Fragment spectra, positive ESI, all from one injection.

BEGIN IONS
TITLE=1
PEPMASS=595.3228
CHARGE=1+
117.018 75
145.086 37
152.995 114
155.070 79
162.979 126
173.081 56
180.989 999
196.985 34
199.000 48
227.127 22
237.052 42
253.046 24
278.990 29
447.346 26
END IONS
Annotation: Fragments with one fitting formula: 155.070 C8H11O3+, 117.018 C4H5O4+. No formula scored well. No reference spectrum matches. RT 6.9 min.

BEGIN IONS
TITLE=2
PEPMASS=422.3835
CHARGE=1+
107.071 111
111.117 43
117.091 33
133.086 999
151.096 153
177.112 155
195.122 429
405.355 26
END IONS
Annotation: Fragments with one fitting formula: 133.086 C6H13O3+, 107.071 C4H11O3+. No formula scored well. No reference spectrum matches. RT 7.0 min.

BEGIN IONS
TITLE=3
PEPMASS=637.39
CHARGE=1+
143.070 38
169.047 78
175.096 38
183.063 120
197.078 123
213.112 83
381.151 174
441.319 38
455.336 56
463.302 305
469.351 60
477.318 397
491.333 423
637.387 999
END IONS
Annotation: Fragments with one fitting formula: 143.070 C7H11O3+. No formula scored well. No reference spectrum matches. RT 7.0 min.

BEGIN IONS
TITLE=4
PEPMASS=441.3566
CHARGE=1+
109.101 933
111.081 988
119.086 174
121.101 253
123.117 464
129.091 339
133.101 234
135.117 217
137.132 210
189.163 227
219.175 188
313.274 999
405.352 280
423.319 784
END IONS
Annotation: Fragments with one fitting formula: 137.132 C10H17+, 135.117 C10H15+, 133.101 C10H13+, 129.091 C7H13O2+, 123.117 C9H15+, 121.101 C9H13+, 119.086 C9H11+, 111.081 C7H11O+, 109.101 C8H13+. No formula scored well. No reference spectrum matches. RT 7.0 min.

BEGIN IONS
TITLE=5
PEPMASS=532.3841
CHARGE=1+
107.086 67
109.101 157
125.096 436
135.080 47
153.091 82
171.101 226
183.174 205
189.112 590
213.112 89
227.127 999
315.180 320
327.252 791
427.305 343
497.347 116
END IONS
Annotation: Fragments with one fitting formula: 171.101 C9H15O3+, 125.096 C8H13O+, 109.101 C8H13+, 107.086 C8H11+. No formula scored well. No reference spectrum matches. RT 7.0 min.

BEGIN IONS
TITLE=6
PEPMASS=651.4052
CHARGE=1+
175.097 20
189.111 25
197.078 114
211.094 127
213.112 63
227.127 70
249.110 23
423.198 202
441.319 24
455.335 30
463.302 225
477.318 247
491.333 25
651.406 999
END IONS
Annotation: No formula scored well. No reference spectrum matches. RT 7.0 min.

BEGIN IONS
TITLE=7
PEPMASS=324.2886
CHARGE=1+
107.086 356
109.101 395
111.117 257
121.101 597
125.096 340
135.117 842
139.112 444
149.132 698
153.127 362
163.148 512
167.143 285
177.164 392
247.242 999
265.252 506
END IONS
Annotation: Fragments with one fitting formula: 167.143 C11H19O+, 163.148 C12H19+, 153.127 C10H17O+, 149.132 C11H17+, 139.112 C9H15O+, 135.117 C10H15+, 125.096 C8H13O+, 121.101 C9H13+, 111.117 C8H15+, 109.101 C8H13+, 107.086 C8H11+. No formula scored well. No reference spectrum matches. RT 7.0 min.

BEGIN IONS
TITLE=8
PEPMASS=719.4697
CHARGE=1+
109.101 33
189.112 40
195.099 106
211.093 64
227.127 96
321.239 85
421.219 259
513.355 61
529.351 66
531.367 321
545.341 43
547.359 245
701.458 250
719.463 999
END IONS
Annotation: Fragments with one fitting formula: 109.101 C8H13+. No formula scored well. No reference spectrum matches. RT 7.0 min.

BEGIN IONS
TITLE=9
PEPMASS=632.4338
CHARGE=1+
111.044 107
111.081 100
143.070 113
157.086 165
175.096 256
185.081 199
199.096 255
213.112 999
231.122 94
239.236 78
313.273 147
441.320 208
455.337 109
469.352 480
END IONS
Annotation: Fragments with one fitting formula: 157.086 C8H13O3+, 143.070 C7H11O3+, 111.081 C7H11O+, 111.044 C6H7O2+. No formula scored well. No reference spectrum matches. RT 7.0 min.

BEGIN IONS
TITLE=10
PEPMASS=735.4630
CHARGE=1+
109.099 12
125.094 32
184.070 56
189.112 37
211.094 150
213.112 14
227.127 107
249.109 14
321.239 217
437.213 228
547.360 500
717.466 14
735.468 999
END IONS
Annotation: No formula scored well. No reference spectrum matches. RT 6.9 min.

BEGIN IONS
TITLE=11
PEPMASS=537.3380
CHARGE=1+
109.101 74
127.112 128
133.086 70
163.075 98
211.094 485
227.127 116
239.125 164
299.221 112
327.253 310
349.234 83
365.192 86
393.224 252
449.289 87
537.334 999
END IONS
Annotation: Fragments with one fitting formula: 133.086 C6H13O3+, 127.112 C8H15O+, 109.101 C8H13+. No formula scored well. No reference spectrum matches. RT 6.9 min.

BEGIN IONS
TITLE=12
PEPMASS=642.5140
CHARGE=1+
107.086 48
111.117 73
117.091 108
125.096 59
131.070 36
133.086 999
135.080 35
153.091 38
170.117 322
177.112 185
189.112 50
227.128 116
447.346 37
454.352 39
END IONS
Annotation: Fragments with one fitting formula: 170.117 C9H16NO2+, 133.086 C6H13O3+, 125.096 C8H13O+, 117.091 C6H13O2+, 111.117 C8H15+. No formula scored well. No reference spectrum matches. RT 6.9 min.

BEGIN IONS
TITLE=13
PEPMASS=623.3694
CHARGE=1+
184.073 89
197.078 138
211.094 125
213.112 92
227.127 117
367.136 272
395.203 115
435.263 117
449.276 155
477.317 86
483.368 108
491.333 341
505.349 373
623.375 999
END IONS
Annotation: No formula scored well. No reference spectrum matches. RT 7.0 min.

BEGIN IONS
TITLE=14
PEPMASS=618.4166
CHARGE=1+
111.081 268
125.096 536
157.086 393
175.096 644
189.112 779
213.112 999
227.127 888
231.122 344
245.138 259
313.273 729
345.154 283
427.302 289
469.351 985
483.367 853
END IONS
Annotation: Fragments with one fitting formula: 157.086 C8H13O3+, 125.096 C8H13O+, 111.081 C7H11O+. No formula scored well. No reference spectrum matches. RT 7.0 min.

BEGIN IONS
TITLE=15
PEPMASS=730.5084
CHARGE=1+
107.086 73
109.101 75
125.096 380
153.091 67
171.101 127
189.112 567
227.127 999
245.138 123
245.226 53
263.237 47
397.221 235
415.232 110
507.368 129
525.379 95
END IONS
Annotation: Fragments with one fitting formula: 171.101 C9H15O3+, 125.096 C8H13O+, 109.101 C8H13+, 107.086 C8H11+. No formula scored well. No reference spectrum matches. RT 6.9 min.

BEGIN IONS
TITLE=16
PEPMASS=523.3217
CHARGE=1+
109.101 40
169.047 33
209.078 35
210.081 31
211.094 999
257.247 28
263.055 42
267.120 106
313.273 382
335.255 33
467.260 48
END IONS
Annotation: No formula scored well. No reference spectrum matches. RT 7.0 min.

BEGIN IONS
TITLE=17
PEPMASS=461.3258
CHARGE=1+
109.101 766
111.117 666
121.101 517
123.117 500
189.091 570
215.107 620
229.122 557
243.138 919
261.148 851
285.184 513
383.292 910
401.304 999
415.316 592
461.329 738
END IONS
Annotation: Fragments with one fitting formula: 123.117 C9H15+, 121.101 C9H13+, 111.117 C8H15+, 109.101 C8H13+. No formula scored well. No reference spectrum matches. RT 6.9 min.

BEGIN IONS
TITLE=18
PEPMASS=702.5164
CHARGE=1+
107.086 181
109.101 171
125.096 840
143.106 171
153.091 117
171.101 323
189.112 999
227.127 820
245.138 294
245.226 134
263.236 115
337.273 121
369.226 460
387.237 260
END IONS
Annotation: Fragments with one fitting formula: 171.101 C9H15O3+, 143.106 C8H15O2+, 125.096 C8H13O+, 109.101 C8H13+, 107.086 C8H11+. No formula scored well. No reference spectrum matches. RT 7.0 min.

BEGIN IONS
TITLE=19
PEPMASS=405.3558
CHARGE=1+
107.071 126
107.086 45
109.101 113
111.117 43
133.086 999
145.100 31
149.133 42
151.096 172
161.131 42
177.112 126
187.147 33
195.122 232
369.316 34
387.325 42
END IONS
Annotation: Fragments with one fitting formula: 133.086 C6H13O3+, 109.101 C8H13+, 107.071 C4H11O3+. No formula scored well. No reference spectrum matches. RT 7.0 min.

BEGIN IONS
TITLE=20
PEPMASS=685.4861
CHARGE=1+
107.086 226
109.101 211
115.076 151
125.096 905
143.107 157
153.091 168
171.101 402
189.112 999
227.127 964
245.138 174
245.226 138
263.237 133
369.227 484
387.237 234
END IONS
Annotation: Fragments with one fitting formula: 171.101 C9H15O3+, 143.107 C8H15O2+, 125.096 C8H13O+, 115.076 C6H11O2+, 109.101 C8H13+, 107.086 C8H11+. No formula scored well. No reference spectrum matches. RT 7.0 min.

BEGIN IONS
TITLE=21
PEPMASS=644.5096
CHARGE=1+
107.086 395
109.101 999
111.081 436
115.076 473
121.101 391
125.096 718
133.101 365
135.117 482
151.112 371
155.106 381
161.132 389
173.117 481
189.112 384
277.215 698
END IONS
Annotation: Fragments with one fitting formula: 161.132 C12H17+, 155.106 C9H15O2+, 151.112 C10H15O+, 135.117 C10H15+, 133.101 C10H13+, 125.096 C8H13O+, 121.101 C9H13+, 115.076 C6H11O2+, 111.081 C7H11O+, 109.101 C8H13+, 107.086 C8H11+. No formula scored well. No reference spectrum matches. RT 6.8 min.

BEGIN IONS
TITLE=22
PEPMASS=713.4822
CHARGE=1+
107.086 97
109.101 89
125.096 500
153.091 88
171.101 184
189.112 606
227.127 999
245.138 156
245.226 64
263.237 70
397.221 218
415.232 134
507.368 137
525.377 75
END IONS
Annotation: Fragments with one fitting formula: 171.101 C9H15O3+, 125.096 C8H13O+, 109.101 C8H13+, 107.086 C8H11+. No formula scored well. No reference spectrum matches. RT 6.9 min.

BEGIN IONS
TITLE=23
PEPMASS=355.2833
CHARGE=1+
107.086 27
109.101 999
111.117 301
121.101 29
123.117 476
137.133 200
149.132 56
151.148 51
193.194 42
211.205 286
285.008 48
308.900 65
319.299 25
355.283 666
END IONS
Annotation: Fragments with one fitting formula: 151.148 C11H19+, 149.132 C11H17+, 137.133 C10H17+, 123.117 C9H15+, 111.117 C8H15+, 109.101 C8H13+. No formula scored well. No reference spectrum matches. RT 7.0 min.

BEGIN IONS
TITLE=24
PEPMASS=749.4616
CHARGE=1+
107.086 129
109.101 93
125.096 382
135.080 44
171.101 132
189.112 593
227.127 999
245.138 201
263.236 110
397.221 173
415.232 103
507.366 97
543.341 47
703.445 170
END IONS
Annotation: Fragments with one fitting formula: 125.096 C8H13O+, 109.101 C8H13+, 107.086 C8H11+. No formula scored well. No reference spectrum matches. RT 6.8 min.

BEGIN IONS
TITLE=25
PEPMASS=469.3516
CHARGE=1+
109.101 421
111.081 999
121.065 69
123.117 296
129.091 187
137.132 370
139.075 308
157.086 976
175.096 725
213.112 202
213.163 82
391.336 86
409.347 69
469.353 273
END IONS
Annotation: Fragments with one fitting formula: 157.086 C8H13O3+, 137.132 C10H17+, 129.091 C7H13O2+, 123.117 C9H15+, 121.065 C8H9O+, 111.081 C7H11O+, 109.101 C8H13+. No formula scored well. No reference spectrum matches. RT 7.0 min.

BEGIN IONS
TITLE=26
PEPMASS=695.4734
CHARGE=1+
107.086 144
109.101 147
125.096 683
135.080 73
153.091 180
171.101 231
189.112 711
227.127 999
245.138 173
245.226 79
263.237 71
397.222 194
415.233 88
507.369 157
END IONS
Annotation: Fragments with one fitting formula: 171.101 C9H15O3+, 135.080 C9H11O+, 125.096 C8H13O+, 109.101 C8H13+, 107.086 C8H11+. No formula scored well. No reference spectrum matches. RT 6.9 min.

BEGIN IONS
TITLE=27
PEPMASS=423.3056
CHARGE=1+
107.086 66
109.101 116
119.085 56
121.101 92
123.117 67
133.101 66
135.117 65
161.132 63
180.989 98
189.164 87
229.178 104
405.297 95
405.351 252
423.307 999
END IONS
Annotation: Fragments with one fitting formula: 161.132 C12H17+, 135.117 C10H15+, 133.101 C10H13+, 123.117 C9H15+, 121.101 C9H13+, 119.085 C9H11+, 109.101 C8H13+, 107.086 C8H11+. No formula scored well. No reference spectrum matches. RT 7.0 min.

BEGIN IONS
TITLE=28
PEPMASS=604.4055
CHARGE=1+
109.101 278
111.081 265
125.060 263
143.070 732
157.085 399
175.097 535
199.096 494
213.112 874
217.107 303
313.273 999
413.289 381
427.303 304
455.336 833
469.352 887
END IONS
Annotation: Fragments with one fitting formula: 143.070 C7H11O3+, 125.060 C7H9O2+, 111.081 C7H11O+, 109.101 C8H13+. No formula scored well. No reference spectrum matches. RT 6.9 min.

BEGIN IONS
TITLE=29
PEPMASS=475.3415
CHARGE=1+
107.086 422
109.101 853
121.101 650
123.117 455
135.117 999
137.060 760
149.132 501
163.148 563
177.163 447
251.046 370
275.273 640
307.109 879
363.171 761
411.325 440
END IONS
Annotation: Fragments with one fitting formula: 163.148 C12H19+, 149.132 C11H17+, 135.117 C10H15+, 123.117 C9H15+, 121.101 C9H13+, 109.101 C8H13+, 107.086 C8H11+. No formula scored well. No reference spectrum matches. RT 7.0 min.

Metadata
Listed for the study as a whole: Homo sapiens, Felis catus
Instrument: qExactive
Method: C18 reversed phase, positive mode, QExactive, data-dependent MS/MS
Extract: 70% methanol swab extract
Title: Fermentation Festival Samples GNPS
Tags: Fermentation
Repository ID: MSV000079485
